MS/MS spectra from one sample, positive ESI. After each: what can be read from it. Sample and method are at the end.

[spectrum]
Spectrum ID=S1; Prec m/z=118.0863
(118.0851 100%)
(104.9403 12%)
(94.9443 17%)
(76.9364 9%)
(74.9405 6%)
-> Tentative composition C5H12NO2+. It comes off at 6.4 min.

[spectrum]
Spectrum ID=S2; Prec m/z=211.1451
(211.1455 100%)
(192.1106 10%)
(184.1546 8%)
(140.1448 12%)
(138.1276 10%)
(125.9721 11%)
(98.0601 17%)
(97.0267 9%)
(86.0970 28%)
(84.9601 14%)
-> The ion is C11H19N2O2+. A better scan would help confirm this. It comes off at 4.0 min.

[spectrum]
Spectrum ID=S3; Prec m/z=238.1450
(238.1454 100%) C13H20NO3+ precursor
(179.1265 5%)
(178.1234 57%) C11H16NO+ (loss of C2H4O2)
(148.0755 9%) C9H10NO+ (loss of C4H10O2)
(136.1132 6%) C9H14N+
(109.0638 3%) C7H9O+
-> Ion C13H20NO3+, likely [M+H]+ of C13H19NO3; structure open. It comes off at 3.4 min.

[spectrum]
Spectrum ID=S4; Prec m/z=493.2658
(493.2693 16%) C24H37N4O7+ precursor
(376.1888 21%) C19H26N3O5+
(348.1937 23%)
(280.1365 14%)
(279.1341 100%) C14H19N2O4+
(251.1372 20%)
(229.1558 14%) C11H21N2O3+
(223.1452 52%) C12H19N2O2+
(215.1401 18%) C10H19N2O3+
(194.1179 63%) C11H16NO2+
-> Ion C24H37N4O7+, likely [M+H]+ of C24H36N4O7; structure open. It comes off at 3.1 min.

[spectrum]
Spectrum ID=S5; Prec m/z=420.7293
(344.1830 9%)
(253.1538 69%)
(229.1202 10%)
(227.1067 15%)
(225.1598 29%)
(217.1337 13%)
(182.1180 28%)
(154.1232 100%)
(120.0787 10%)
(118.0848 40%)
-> No formula scored well. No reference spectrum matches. It comes off at 3.1 min.

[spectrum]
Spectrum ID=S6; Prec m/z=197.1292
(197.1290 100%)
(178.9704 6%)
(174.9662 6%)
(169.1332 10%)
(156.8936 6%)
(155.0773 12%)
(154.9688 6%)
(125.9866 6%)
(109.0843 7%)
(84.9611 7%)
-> Tentative composition C10H17N2O2+. A better scan would help confirm this. It comes off at 6.3 min.

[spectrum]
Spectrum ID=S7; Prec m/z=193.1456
(161.0910 14%)
(147.0222 10%)
(138.1299 15%)
(138.0240 17%)
(129.0596 9%)
(119.0520 8%)
(102.0569 8%)
(84.0800 17%) C5H10N+
(83.0729 100%)
(82.0653 40%) C5H8N+
-> Ion C10H17N4+, likely [M+H]+ of C10H16N4; structure open. A better scan would help confirm this. It comes off at 3.5 min.

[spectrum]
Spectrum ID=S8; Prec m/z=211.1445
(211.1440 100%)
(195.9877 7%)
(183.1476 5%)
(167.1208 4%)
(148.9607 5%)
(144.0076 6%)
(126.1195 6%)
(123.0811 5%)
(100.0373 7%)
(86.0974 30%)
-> Tentative composition C11H19N2O2+. It comes off at 5.5 min.

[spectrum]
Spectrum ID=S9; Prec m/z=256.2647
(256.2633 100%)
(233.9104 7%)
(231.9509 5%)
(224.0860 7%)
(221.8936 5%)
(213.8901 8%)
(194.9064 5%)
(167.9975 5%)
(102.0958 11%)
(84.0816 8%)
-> The ion is C16H34NO+. A better scan would help confirm this. It comes off at 6.1 min.

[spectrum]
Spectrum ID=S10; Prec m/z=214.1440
(214.1440 100%) C11H20NO3+ precursor
(172.1329 15%) C9H18NO2+ (loss of C2H2O)
(169.1377 3%)
(168.1390 41%) C10H18NO+ (loss of CH2O2)
(150.1264 4%)
(126.1264 7%)
(112.0769 4%) C6H10NO+
(100.0777 3%)
(86.0956 3%) C5H12N+
(84.0799 3%) C5H10N+
-> Ion C11H20NO3+, likely [M+H]+ of C11H19NO3; structure open. Likely class: Carboxylic acids and derivatives. A better scan would help confirm this. It comes off at 3.0 min.
Chance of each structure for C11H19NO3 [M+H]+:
  4-methyl-2-[[(Z)-4-oxopent-2-en-2-yl]amino]pentanoic acid, CC(=O)C=C(C)NC(CC(C)C)C(=O)O 0.14
  CCC(C)C(NC(C)=CC(C)=O)C(=O)O (in silico) 0.08
  not listed 0.78

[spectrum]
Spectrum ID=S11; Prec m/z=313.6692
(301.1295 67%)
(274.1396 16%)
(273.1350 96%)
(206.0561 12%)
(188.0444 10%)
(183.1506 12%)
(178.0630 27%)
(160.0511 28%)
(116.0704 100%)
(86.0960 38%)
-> Small ions: 86.0960 C5H12N+. Possible markers: 86.0960 (leucine or isoleucine immonium). No formula scored well. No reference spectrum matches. It comes off at 3.1 min.

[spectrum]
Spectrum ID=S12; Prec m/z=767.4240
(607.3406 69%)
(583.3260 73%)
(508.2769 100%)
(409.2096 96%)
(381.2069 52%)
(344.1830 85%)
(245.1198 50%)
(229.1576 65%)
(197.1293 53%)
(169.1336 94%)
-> No formula scored well. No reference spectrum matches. It comes off at 3.0 min.

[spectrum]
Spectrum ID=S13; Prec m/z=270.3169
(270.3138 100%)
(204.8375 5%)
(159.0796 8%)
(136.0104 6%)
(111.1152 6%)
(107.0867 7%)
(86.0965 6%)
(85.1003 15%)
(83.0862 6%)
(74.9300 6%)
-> The ion is C18H40N+. A better scan would help confirm this. It comes off at 5.1 min.

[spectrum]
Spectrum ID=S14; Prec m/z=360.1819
(360.1803 58%)
(314.1779 36%)
(300.1609 100%) C18H22NO3+ (loss of C2H4O2)
(282.1490 66%) C18H20NO2+ (loss of C2H6O3)
(270.1498 32%) C17H20NO2+ (loss of C3H6O3)
(258.1602 23%) C17H22O2+•
(226.1591 28%) C16H20N+
(214.0842 26%) C10H14O5+•
(198.0911 28%) C13H12NO+
(156.0806 29%) C11H10N+
-> Tentative composition C20H26NO5+. It comes off at 3.2 min.

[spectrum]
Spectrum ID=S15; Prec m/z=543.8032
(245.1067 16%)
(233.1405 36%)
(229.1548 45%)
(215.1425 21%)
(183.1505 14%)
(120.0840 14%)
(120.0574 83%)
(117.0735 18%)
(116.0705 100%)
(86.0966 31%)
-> Small ions: 116.0705 C5H10NO2+, 86.0966 C5H12N+. Possible markers: 86.0966 (leucine or isoleucine immonium). No formula scored well. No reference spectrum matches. It comes off at 3.1 min.

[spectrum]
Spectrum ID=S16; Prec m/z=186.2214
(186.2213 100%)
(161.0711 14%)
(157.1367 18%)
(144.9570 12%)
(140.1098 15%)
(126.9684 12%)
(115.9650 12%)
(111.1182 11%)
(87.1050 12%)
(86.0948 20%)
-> The ion is C12H28N+. Much of the strong signal is not assigned to this ion. It comes off at 3.4 min.

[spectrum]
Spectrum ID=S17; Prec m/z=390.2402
(390.2395 62%) C21H32N3O4+ precursor
(278.1559 9%) C19H20NO+
(277.1560 100%) C15H21N2O3+
(273.1589 19%) C16H21N2O2+
(245.1668 20%) C15H21N2O+
(189.1482 11%)
(188.1441 90%) C13H18N+
(132.0821 34%)
(120.0793 17%)
(86.0952 12%)
-> Tentative composition C21H32N3O4+. It comes off at 3.1 min.

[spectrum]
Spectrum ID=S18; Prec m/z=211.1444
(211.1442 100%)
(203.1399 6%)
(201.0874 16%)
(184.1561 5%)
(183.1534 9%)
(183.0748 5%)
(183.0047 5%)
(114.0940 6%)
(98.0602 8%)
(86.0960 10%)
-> Tentative composition C11H19N2O2+. It comes off at 3.6 min.

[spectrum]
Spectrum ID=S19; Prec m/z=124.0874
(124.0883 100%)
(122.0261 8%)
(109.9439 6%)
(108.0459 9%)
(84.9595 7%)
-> Tentative composition C6H10N3+. It comes off at 5.3 min.

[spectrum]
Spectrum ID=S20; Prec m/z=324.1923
(324.1905 100%) C16H26N3O4+ precursor
(278.1916 4%)
(207.1146 17%)
(179.1168 32%) C10H15N2O+
(151.1247 13%)
(151.0829 5%)
(150.0786 10%) C8H10N2O+•
(137.0716 10%) C7H9N2O+
(120.0826 5%)
(109.0751 5%) C6H9N2+
-> Ion C16H26N3O4+, likely [M+H]+ of C16H25N3O4; structure open. Likely class: Carboxylic acids and derivatives. A better scan would help confirm this. It comes off at 3.0 min.

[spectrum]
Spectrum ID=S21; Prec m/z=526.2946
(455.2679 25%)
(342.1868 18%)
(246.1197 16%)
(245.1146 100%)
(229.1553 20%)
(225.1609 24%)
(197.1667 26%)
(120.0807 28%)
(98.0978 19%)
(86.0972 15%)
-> Small ions: 86.0972 C5H12N+. Possible markers: 86.0972 (leucine or isoleucine immonium). No formula scored well. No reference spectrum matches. It comes off at 3.0 min.

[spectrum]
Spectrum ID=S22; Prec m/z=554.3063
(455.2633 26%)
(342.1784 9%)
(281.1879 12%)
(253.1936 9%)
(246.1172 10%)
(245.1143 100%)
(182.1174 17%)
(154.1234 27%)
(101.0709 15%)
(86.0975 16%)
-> Small ions: 154.1234 C9H16NO+, 101.0709 C4H9N2O+, 86.0975 C5H12N+. Possible markers: 86.0975 (leucine or isoleucine immonium). No formula scored well. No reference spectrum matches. It comes off at 3.2 min.

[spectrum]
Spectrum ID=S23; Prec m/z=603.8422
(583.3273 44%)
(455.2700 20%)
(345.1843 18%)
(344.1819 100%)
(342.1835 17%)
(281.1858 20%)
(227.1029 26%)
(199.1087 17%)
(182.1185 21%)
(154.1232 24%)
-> No formula scored well. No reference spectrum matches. It comes off at 3.4 min.

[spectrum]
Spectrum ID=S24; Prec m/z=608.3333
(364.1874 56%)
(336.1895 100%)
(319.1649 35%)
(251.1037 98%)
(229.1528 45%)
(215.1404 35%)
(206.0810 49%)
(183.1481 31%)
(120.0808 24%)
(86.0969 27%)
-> Small ions: 86.0969 C5H12N+. Possible markers: 86.0969 (leucine or isoleucine immonium). No formula scored well. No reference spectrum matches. It comes off at 3.1 min.

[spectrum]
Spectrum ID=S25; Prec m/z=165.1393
(156.0340 27%)
(150.0820 17%)
(147.0245 16%)
(139.1284 14%)
(138.1291 100%)
(121.1017 15%) C9H13+ (loss of CH4N2)
(120.0807 36%)
(111.1169 33%) C8H15+ (loss of C2H2N2)
(96.0812 38%) C6H10N+ (loss of C4H7N)
(82.0653 62%) C5H8N+ (loss of C5H9N)
-> Ion C10H17N2+, likely [M+H]+ of C10H16N2; structure open. A better scan would help confirm this. It comes off at 3.3 min.

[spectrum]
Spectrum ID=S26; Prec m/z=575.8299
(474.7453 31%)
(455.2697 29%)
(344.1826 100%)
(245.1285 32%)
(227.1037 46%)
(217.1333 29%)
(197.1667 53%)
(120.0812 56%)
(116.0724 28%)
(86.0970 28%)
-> Small ions: 86.0970 C5H12N+. Possible markers: 86.0970 (leucine or isoleucine immonium). No formula scored well. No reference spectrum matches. It comes off at 3.1 min.

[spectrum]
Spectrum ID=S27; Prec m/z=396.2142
(396.2162 24%) C19H30N3O6+ precursor
(350.2076 11%) C18H28N3O4+ (loss of CH2O2)
(279.1355 48%) C14H19N2O4+
(269.1494 12%) C13H21N2O4+
(251.1409 25%) C13H19N2O3+
(224.1462 12%)
(223.1445 100%) C12H19N2O2+
(194.1193 33%)
(154.1221 31%) C9H16NO+
(140.0697 12%) C7H10NO2+
-> Ion C19H30N3O6+, likely [M+H]+ of C19H29N3O6; structure open. Likely class: Carboxylic acids and derivatives. It comes off at 3.0 min.

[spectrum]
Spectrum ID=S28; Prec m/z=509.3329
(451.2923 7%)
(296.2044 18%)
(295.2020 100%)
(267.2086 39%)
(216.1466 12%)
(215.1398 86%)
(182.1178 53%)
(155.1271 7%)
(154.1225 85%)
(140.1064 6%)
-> Candidate ion formulas, none certain: C26H45N4O6+ (score 0.29, explains 91%). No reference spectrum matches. It comes off at 3.2 min.

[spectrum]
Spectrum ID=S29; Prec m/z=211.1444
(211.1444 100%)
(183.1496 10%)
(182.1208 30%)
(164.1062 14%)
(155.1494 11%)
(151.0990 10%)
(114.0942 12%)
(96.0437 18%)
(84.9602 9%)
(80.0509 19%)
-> Ion C11H19N2O2+, likely [M+H]+ of C11H18N2O2; structure open. It comes off at 3.1 min.

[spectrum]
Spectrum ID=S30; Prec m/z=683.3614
(454.2581 12%)
(360.1889 5%)
(355.1822 9%)
(326.2096 5%)
(231.1201 8%)
(230.1144 100%) C9H16N3O4+
(229.1558 15%) C11H21N2O3+
(215.1369 5%)
(213.0851 7%)
(86.0966 16%) C5H12N+
-> Ion C31H51N6O11+, likely [M+H]+ of C31H50N6O11; structure open. It comes off at 3.0 min.

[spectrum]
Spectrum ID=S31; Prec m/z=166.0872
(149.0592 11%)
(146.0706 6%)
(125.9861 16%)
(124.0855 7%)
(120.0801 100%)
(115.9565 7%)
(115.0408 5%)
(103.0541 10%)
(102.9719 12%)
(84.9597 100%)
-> Ion C9H12NO2+, likely [M+H]+ of C9H11NO2; structure open. It comes off at 4.8 min.

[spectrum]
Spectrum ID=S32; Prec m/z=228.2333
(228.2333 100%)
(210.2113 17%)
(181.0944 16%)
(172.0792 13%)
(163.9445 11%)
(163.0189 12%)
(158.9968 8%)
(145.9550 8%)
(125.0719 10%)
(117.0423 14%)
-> Tentative composition C14H30NO+. A better scan would help confirm this. It comes off at 5.3 min.

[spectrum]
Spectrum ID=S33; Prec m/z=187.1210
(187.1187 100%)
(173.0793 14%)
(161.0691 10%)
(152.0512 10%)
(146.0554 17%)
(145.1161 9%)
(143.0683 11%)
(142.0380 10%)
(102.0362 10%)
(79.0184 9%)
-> No formula scored well. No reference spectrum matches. It comes off at 3.3 min.

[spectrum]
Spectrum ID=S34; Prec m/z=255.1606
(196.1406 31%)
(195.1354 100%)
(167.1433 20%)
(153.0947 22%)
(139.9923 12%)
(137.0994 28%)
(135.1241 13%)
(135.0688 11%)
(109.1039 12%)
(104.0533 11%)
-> The ion is C14H23O4+. A better scan would help confirm this. Much of the strong signal is not assigned to this ion. It comes off at 3.4 min.

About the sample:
Organism listed for the study: Homo sapiens
Acquired on: maXis
Preparation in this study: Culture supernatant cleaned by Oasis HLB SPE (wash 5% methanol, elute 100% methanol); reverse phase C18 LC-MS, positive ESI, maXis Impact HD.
Strain: Klebsiella pneumoniae subsp. pneumoniae WGLW3
Medium: tryptic soy broth
Method: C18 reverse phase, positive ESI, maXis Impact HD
Material: culture supernatant
Extract: SPE, 100% methanol elution
Setting: aerobic
Study: HMP cultures full set
Tags: bacteria, cultures, gut
